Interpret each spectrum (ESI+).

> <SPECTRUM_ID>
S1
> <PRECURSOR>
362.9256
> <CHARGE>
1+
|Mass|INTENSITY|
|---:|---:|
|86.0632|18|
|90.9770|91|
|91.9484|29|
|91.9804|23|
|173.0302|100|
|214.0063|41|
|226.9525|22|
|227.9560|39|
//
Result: Reads as inorganic or metal-containing ion. Confidence 0.80. RT 11.7 min. CE 53.

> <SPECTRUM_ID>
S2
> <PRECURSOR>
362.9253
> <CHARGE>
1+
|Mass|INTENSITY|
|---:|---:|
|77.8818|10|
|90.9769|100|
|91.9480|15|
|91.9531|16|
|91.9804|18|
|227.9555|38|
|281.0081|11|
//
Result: Reads as inorganic or metal-containing ion. Confidence 0.80. RT 11.4 min. CE 53.

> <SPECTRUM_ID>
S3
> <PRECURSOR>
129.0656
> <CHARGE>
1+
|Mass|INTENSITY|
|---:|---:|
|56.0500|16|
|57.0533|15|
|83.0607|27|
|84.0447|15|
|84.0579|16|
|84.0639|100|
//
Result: Composition C5H9N2O2+; not identified further. Much of the strong signal is not assigned to this ion. RT 11.8 min. CE 53.

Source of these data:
Sample origin: Rattus norvegicus
MS platform: Thermo Q Exactive Orbitrap
Study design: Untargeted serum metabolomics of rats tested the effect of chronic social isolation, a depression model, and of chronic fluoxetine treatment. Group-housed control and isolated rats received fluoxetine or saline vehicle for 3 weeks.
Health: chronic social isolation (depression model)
Treatment: vehicle (saline)
Material: serum
Time: 3 weeks treatment
Sample: group: Chronic social isolation
Title: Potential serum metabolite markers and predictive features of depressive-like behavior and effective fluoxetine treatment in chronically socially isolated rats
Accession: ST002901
